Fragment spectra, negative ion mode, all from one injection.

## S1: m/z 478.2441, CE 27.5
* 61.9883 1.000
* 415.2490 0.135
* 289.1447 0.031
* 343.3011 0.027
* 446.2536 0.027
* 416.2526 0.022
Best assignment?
Tentative composition C25H36NO8-. (p = 0.71).

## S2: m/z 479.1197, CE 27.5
* 257.0454 1.000 "C14H9O5-"
* 242.0220 0.427
* 59.0138 0.146 "C2H3O2-"
* 258.0486 0.100
* 241.0141 0.090
* 170.0374 0.055
* 198.0322 0.048
* 214.0273 0.048
* 243.0257 0.042
* 213.0195 0.035
* 61.9883 0.027
* 186.0324 0.025
* 404.0744 0.022
Best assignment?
Tentative composition C22H23O12-. (p = 0.88).

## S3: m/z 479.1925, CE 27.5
* 273.1494 1.000 "C17H21O3-"
* 135.0454 0.532 "C8H7O2-"
* 272.1416 0.310 "C17H20O3-•"
* 148.0533 0.122 "C9H8O2-•"
* 274.1530 0.103
* 177.0923 0.098 "C11H13O2-"
* 61.9883 0.095
* 435.2025 0.094 "C23H31O8- (CO2 lost)"
* 479.1917 0.067 "precursor"
* 122.0375 0.065
* 175.0764 0.058 "C11H11O2-"
* 147.0454 0.045 "C9H7O2-"
* 136.0541 0.038
* 71.0139 0.033
* 229.0869 0.032
* 107.0505 0.031
* 160.0531 0.030
* 125.0974 0.024
Best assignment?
C24H31O10-; most likely C24H32O10 as [M-H]-. No structure assigned. (p = 0.73).

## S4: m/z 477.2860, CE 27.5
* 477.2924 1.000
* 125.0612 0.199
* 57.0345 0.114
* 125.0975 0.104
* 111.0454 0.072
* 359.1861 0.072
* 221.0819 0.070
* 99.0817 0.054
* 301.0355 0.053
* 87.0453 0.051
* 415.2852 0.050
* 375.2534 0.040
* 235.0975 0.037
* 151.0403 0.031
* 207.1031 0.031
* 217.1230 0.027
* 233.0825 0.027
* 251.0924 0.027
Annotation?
Tentative formulas, best first: C27H41O7- 0.83. Top candidate: [M-H]- of C27H42O7. Under C27H41O7-: fragment formulas: 415.2852 C26H39O4-, 375.2534 C23H35O4-, 359.1861 C21H27O5-, 251.0924 C13H15O5-, 235.0975 C13H15O4-, 233.0825 C13H13O4-, 221.0819 C12H13O4-, 217.1230 C14H17O2-, 207.1031 C12H15O3-, 151.0403 C8H7O3-, 125.0975 C8H13O-, 125.0612 C7H9O2-, 111.0454 C6H7O2-, 99.0817 C6H11O-, 87.0453 C4H7O2-, 57.0345 C3H5O-.

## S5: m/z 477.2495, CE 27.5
* 477.2491 1.000 "precursor"
* 87.0453 0.533 "C4H7O2-"
* 347.1499 0.424 "C19H23O6-"
* 301.0354 0.305
* 235.0974 0.165 "C13H15O4-"
* 277.1084 0.164 "C15H17O5-"
* 391.1762 0.153 "C21H27O7- (C5H10O lost)"
* 220.0741 0.121 "C12H12O4-•"
* 219.0665 0.118 "C12H11O4-"
* 221.0817 0.102 "C12H13O4-"
* 181.0509 0.100 "C9H9O4-"
* 167.0351 0.092 "C8H7O4-"
* 305.1390 0.089 "C17H21O5-"
* 403.2130 0.083 "C23H31O6- (C3H6O2 lost)"
* 348.1550 0.079
* 303.1240 0.076 "C17H19O5-"
* 321.1344 0.076 "C17H21O6-"
* 151.0040 0.073
Best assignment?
Tentative composition C26H37O8-. (p = 0.67).

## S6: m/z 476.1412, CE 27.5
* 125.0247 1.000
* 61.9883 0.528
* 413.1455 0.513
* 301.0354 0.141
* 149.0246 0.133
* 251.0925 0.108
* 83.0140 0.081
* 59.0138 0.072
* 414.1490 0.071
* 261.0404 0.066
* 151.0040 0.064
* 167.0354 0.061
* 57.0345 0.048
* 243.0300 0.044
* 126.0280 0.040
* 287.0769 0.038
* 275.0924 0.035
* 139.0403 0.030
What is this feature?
By mass alone: 125.0247 C6H5O3-, 83.0140 C4H3O2-, 59.0138 C2H3O2-.

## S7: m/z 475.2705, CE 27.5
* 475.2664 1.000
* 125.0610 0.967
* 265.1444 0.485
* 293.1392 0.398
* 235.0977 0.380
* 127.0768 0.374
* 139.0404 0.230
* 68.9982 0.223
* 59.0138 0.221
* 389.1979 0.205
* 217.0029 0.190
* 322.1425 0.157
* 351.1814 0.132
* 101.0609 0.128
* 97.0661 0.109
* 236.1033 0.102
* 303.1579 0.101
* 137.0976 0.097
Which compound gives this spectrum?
Tentative formulas, best first: C27H39O7- 0.77. Top candidate: [M-H]- of C27H40O7. Under C27H39O7-: fragment formulas: 389.1979 C22H29O6-, 351.1814 C19H27O6-, 293.1392 C16H21O5-, 265.1444 C15H21O4-, 235.0977 C13H15O4-, 139.0404 C7H7O3-, 137.0976 C9H13O-, 127.0768 C7H11O2-, 125.0610 C7H9O2-, 101.0609 C5H9O2-, 97.0661 C6H9O-, 68.9982 C3HO2-, 59.0138 C2H3O2-.

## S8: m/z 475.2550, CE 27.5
* 125.0246 1.000 "C6H5O3-"
* 59.0138 0.845 "C2H3O2-"
* 61.9883 0.596
* 413.1455 0.524
* 415.2338 0.291 "C21H35O8- (C2H4O2 lost)"
* 71.0139 0.219 "C3H3O2-"
* 88.9881 0.178 "C2HO4-"
* 89.0245 0.152 "C3H5O3-"
* 161.0458 0.141 "C6H9O5-"
* 101.0246 0.139 "C4H5O3-"
* 253.1809 0.122 "C15H25O3-"
* 149.0247 0.108 "C8H5O3-"
* 251.0926 0.106 "C13H15O5-"
* 113.0246 0.084 "C5H5O3-"
* 83.0139 0.077 "C4H3O2-"
* 85.0296 0.069 "C4H5O2-"
* 167.0352 0.063 "C8H7O4-"
* 299.0196 0.061
What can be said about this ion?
Tentative composition C23H39O10-. (p = 0.83).

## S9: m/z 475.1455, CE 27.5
* 88.9882 1.000 "C2HO4-"
* 60.9931 0.134 "CHO3-"
* 61.9883 0.104
* 59.0138 0.103 "C2H3O2-"
* 415.2335 0.040
* 299.0202 0.036
* 223.0974 0.032
* 71.0137 0.028
* 125.0610 0.028
* 272.0327 0.027
* 271.0251 0.024
* 101.0247 0.020
Identity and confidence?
Tentative composition C20H27O13-. (p = 0.83).

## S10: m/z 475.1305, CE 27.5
* 133.0145 1.000 "C4H5O5-"
* 115.0039 0.426 "C4H3O4-"
* 71.0138 0.138 "C3H3O2-"
* 197.0456 0.096 "C9H9O5-"
* 191.0561 0.049 "C7H11O6-"
* 138.0329 0.034
* 359.0974 0.032
* 72.9930 0.031
* 182.0221 0.031
* 132.0306 0.030
* 134.0182 0.026
* 89.0246 0.025
Which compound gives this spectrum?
Tentative composition C16H27O16-. (p = 0.51).

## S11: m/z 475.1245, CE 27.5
* 88.9882 1.000 "C2HO4-"
* 59.0138 0.265 "C2H3O2-"
* 60.9931 0.142 "CHO3-"
* 415.2336 0.110
* 61.9883 0.055
* 71.0139 0.044 "C3H3O2-"
* 101.0246 0.037
* 299.0197 0.035
* 89.0244 0.028
* 161.0456 0.026
* 113.0245 0.020
What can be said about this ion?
Tentative composition C23H23O11-. (p = 0.58).

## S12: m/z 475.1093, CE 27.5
* 475.1087 1.000 "precursor"
* 125.0247 0.669 "C6H5O3-"
* 168.0066 0.593 "C7H4O5-•"
* 149.9961 0.234
* 331.0669 0.210 "C13H15O10-"
* 167.0351 0.176 "C8H7O4-"
* 179.0714 0.158 "C10H11O3-"
* 124.0168 0.152 "C6H4O3-•"
* 59.0138 0.108 "C2H3O2-"
* 169.0142 0.090 "C7H5O5-"
* 57.0345 0.072 "C3H5O-"
* 313.0563 0.057 "C13H13O9-"
* 123.0088 0.056
* 146.0373 0.052
* 123.0453 0.044 "C7H7O2-"
* 137.0246 0.039 "C7H5O3-"
* 373.0778 0.038 "C15H17O11-"
* 164.0484 0.037
What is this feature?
C19H23O14-; most likely C19H24O14 as [M-H]-. No structure assigned. (p = 0.79).

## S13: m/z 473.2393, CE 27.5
* 59.0138 1.000 "C2H3O2-"
* 61.9883 0.030
* 166.0511 0.023
Best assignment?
Tentative composition C23H37O10-. (p = 0.51).

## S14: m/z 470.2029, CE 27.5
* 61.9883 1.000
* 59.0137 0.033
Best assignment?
Tentative composition C22H32NO10-. (p = 0.80).

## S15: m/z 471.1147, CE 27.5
* 191.0564 1.000 "C7H11O6-"
* 353.0879 0.113 "C16H17O9-"
* 161.0458 0.083 "C6H9O5-"
* 85.0296 0.051 "C4H5O2-"
* 59.0138 0.048 "C2H3O2-"
* 341.1098 0.043
* 192.0598 0.035
* 71.0138 0.031
* 89.0245 0.031
* 99.0454 0.030
* 309.1198 0.029
* 93.0347 0.028
* 101.0245 0.026
* 117.0197 0.026
* 173.0459 0.026
* 57.0345 0.025
* 73.0297 0.021
What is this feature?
Tentative composition C20H23O13-. (p = 0.59).

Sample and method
Species named by the depositors: Hypericum longistylum
Acquired on: Q Exactive
Title: Reference metabolome of Hypericum longistylum, several tissues, redundant spectra removed
